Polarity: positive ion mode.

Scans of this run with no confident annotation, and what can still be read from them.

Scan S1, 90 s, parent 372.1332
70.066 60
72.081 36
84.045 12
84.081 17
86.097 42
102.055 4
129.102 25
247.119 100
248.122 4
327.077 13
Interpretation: Small ions: 129.102 C6H13N2O+, 86.097 C5H12N+, 84.081 C5H10N+, 84.045 C4H6NO+, 72.081 C4H10N+, 70.066 C4H8N+. Ranked ion formulas (unconfirmed): C14H22N5O5S+ (score 0.12, explains 90%).

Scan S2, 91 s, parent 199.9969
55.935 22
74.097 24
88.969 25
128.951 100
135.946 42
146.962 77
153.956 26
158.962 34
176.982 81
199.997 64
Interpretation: Likely inorganic or metal-containing ion. Estimated probability 0.80.

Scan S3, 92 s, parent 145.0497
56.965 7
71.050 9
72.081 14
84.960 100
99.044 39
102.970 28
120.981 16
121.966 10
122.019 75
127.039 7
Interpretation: Ion formula probably C6H9O4+. Some main peaks are unassigned, so the spectrum may be mixed.

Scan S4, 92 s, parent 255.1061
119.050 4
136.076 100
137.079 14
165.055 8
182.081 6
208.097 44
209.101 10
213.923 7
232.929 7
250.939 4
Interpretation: [M+H]+ of C12H15NO5, probably N-Lactoyl-tyrosine (N-Lac-Tyr), CC(O)C(=O)NC(Cc1ccc(O)cc1)C(=O)O. The selected precursor is its M+1 isotope peak. Estimated probability 0.74.

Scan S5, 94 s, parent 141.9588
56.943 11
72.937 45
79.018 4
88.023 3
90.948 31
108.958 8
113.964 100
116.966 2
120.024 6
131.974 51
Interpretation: Likely inorganic or metal-containing ion. Estimated probability 0.80.

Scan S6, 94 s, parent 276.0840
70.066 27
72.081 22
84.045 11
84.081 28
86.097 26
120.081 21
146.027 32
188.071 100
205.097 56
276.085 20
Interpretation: Small ions: 120.081 C8H10N+, 86.097 C5H12N+, 84.081 C5H10N+, 84.045 C4H6NO+, 72.081 C4H10N+, 70.066 C4H8N+.

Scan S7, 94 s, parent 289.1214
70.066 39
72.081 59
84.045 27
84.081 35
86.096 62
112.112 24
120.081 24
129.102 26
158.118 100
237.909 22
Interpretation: Small ions: 158.118 C8H16NO2+, 129.102 C6H13N2O+, 120.081 C8H10N+, 112.112 C7H14N+, 86.096 C5H12N+, 84.081 C5H10N+, 84.045 C4H6NO+, 72.081 C4H10N+, 70.066 C4H8N+. Ranked ion formulas (unconfirmed): C12H21N2O4S+ (score 0.47, explains 71%).

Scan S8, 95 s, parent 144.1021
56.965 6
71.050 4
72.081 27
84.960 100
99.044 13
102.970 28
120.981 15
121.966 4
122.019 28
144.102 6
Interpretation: Ion formula probably C7H14NO2+. Some main peaks are unassigned, so the spectrum may be mixed.

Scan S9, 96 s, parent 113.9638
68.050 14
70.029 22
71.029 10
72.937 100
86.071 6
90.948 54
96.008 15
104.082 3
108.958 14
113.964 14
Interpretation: Reads as iron adduct ion (FeC2H4NO+). Estimated probability 0.97.

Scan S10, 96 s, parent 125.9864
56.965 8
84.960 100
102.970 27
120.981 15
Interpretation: Reads as calcium adduct ion (CaC3H4NO2+). Estimated probability 0.65.

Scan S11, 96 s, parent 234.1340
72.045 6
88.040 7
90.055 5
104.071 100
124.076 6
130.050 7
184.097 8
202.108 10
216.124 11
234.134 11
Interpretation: [M+H]+ of C10H19NO5; best candidate, uncertain: Methyl pantothenate, COC(=O)CCNC(=O)C(O)C(C)(C)CO. Estimated probability 0.65.
Peaks:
- 234.134 C10H20NO5+ (precursor)
- 216.124 C10H18NO4+
- 202.108 C9H16NO4+
- 184.097 C9H14NO3+
- 130.050 C5H8NO3+
- 124.076 C7H10NO+
- 104.071 C4H10NO2+
- 90.055 C3H8NO2+
- 88.040 C3H6NO2+
- 72.045 C3H6NO+
Chance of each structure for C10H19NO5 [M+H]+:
- Methyl pantothenate, COC(=O)CCNC(=O)C(O)C(C)(C)CO: 0.65
- not listed: 0.35

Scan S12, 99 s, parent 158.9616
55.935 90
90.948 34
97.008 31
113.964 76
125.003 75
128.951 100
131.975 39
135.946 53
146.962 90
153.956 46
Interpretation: Likely inorganic or metal-containing ion. Estimated probability 0.80.

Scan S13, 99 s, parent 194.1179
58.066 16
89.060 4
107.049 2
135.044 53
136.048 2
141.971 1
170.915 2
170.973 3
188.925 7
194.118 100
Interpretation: [M]+ of C11H16NO2; best candidate, uncertain: (4-carboxyphenyl)methyl-trimethylazanium, C[N+](C)(C)Cc1ccc(C(=O)O)cc1. Estimated probability 0.56.
Peaks:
- 194.118 C11H16NO2+ (precursor)
- 135.044 C8H7O2+
- 107.049 C7H7O+
- 58.066 C3H8N+
Chance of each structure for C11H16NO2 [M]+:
- (4-carboxyphenyl)methyl-trimethylazanium, C[N+](C)(C)Cc1ccc(C(=O)O)cc1: 0.56
- (3-carboxyphenyl)methyl-trimethylazanium, C[N+](C)(C)Cc1cccc(C(=O)O)c1: 0.06
- not listed: 0.38

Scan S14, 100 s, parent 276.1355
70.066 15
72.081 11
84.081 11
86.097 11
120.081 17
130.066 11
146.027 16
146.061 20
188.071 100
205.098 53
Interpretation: Likely Alanyl-tryptophan, CC(N)C(=O)NC(Cc1c[nH]c2ccccc12)C(=O)O or a close isomer (C14H17N3O3, [M+H]+). Likely class: Carboxylic acids and derivatives. Estimated probability 0.71.
Peaks:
- 205.098 C11H13N2O2+
- 188.071 C11H10NO2+
- 146.061 C9H8NO+
- 130.066 C9H8N+
- 120.081 C8H10N+
- 86.097 C5H12N+
- 84.081 C5H10N+
- 72.081 C4H10N+
- 70.066 C4H8N+
Chance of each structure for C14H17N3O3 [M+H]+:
- Alanyl-tryptophan, CC(N)C(=O)NC(Cc1c[nH]c2ccccc12)C(=O)O: 0.71
- not listed: 0.29

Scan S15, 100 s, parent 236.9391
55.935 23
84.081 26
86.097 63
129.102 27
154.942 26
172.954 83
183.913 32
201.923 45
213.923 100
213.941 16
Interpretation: Likely inorganic or metal-containing ion. Estimated probability 0.80.

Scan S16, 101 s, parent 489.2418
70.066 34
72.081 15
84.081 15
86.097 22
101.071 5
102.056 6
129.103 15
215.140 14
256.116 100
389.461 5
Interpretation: Ion formula probably C20H38N2NaO10+. Another ion of the same compound would help confirm this. Estimated probability 0.74.
Peaks:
- 256.116 C10H19NNaO5+
- 129.103 C6H13N2O+
- 102.056 C4H8NO2+
- 101.071 C4H9N2O+
- 86.097 C5H12N+
- 84.081 C5H10N+
- 72.081 C4H10N+
- 70.066 C4H8N+

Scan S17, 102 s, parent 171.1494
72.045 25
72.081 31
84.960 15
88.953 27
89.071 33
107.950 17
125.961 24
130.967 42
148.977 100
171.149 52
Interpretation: Ion formula probably C9H19N2O+. Some main peaks are unassigned, so the spectrum may be mixed.

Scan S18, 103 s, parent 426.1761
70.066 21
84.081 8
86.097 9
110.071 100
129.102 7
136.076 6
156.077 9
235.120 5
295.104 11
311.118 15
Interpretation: Small ions: 156.077 C6H10N3O2+, 136.076 C8H10NO+, 110.071 C5H8N3+, 86.097 C5H12N+, 84.081 C5H10N+, 70.066 C4H8N+.

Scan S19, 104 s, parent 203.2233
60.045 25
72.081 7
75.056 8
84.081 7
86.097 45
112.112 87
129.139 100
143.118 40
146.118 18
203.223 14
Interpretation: C10H26N4, seen as [M+H]+; assigned to Spermine, NCCCNCCCCNCCCN. Some main peaks are unassigned, so the spectrum may be mixed.

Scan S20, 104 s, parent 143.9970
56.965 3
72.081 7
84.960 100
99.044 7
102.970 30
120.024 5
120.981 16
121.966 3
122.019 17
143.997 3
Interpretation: Likely inorganic or metal-containing ion. Estimated probability 0.80.

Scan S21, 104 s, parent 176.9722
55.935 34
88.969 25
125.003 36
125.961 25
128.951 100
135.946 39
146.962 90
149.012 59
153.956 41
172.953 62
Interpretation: Likely inorganic or metal-containing ion. Estimated probability 0.80.

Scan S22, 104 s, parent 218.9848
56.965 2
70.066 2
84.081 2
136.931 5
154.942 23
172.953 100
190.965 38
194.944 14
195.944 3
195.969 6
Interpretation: Likely inorganic or metal-containing ion. Estimated probability 0.80.

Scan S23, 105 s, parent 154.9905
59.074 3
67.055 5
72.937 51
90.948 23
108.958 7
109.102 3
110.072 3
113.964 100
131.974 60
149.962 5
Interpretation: Likely inorganic or metal-containing ion. Estimated probability 0.80.

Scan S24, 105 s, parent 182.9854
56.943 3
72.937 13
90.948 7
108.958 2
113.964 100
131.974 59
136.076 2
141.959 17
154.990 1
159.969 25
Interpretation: Likely inorganic or metal-containing ion. Estimated probability 0.80.

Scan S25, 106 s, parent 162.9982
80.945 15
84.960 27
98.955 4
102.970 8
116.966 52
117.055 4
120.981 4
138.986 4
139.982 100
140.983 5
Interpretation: Likely inorganic or metal-containing ion. This scan alone may not settle the call. Estimated probability 0.78.

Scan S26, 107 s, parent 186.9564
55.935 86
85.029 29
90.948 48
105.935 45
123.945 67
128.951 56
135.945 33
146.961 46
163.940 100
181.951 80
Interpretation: Likely inorganic or metal-containing ion. Estimated probability 0.80.

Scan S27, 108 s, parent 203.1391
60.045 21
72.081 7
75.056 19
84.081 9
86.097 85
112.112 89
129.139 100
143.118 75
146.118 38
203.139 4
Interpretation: C9H19N2O3+; most likely C9H18N2O3 as [M+H]+. No structure assigned. Estimated probability 0.83.
Peaks:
- 203.139 C9H19N2O3+ (precursor)
- 146.118 C7H16NO2+
- 143.118 C7H15N2O+
- 129.139 C7H17N2+
- 112.112 C7H14N+
- 86.097 C5H12N+
- 84.081 C5H10N+
- 75.056 C2H7N2O+
- 72.081 C4H10N+
- 60.045 C2H6NO+
Chance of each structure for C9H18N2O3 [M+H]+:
- methyl (2S,3S)-2-[(2-aminoacetyl)amino]-3-methylpentanoate, CCC(C)C(NC(=O)CN)C(=O)OC: 0.11
- not listed: 0.89

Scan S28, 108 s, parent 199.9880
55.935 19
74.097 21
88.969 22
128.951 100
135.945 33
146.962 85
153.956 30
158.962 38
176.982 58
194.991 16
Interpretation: Likely inorganic or metal-containing ion. Estimated probability 0.80.

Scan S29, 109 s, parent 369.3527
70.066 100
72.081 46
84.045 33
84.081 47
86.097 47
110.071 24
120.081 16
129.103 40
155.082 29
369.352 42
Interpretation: Small ions: 129.103 C6H13N2O+, 120.081 C8H10N+, 110.071 C5H8N3+, 86.097 C5H12N+, 84.081 C5H10N+, 84.045 C4H6NO+, 72.081 C4H10N+, 70.066 C4H8N+.

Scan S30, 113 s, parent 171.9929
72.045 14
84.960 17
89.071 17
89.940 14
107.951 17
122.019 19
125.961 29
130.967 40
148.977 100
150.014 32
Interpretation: Likely inorganic or metal-containing ion. Estimated probability 0.80.

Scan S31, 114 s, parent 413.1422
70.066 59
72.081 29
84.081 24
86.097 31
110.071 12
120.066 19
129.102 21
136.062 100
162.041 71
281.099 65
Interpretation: [M+H]+ of C15H20N6O8; best candidate, uncertain: N6-Threonylcarbamoyladenosine, CC(O)C(NC(=O)Nc1ncnc2c1ncn2C1OC(CO)C(O)C1O)C(=O)O. This scan alone may not settle the call. Estimated probability 0.67.
Peaks:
- 281.099 C10H13N6O4+
- 162.041 C6H4N5O+
- 136.062 C5H6N5+
- 129.102 C6H13N2O+
- 120.066 C4H10NO3+
- 110.071 C5H8N3+
- 86.097 C5H12N+
- 84.081 C5H10N+
- 72.081 C4H10N+
- 70.066 C4H8N+
Chance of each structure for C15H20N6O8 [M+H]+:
- N6-Threonylcarbamoyladenosine, CC(O)C(NC(=O)Nc1ncnc2c1ncn2C1OC(CO)C(O)C1O)C(=O)O: 0.67
- CC(O)C(NC(=O)Nc1ncnc2nc[nH]c12)C(=O)OC1OC(CO)C(O)C1O: 0.03
- not listed: 0.30

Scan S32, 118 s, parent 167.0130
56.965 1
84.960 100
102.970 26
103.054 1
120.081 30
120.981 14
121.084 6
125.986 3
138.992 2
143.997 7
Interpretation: Reads as calcium adduct ion (CaC5H7N2O2+). Estimated probability 0.86.

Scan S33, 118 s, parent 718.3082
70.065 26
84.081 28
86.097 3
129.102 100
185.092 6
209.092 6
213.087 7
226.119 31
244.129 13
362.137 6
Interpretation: Ion formula probably C29H48N7O12S+. Estimated probability 0.69.
Peaks:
- 244.129 C10H18N3O4+
- 226.119 C10H16N3O3+
- 213.087 C9H13N2O4+
- 209.092 C10H13N2O3+
- 185.092 C8H13N2O3+
- 129.102 C6H13N2O+
- 84.081 C5H10N+
- 70.065 C4H8N+

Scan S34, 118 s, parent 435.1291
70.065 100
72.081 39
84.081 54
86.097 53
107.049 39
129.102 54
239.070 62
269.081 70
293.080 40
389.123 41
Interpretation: Precursor loses CH2O2 to 389.123. Small ions: 129.102 C6H13N2O+, 107.049 C7H7O+, 86.097 C5H12N+, 84.081 C5H10N+, 72.081 C4H10N+, 70.065 C4H8N+. Ranked ion formulas (unconfirmed): C22H19N4O6+ (score 0.14, explains 100%).
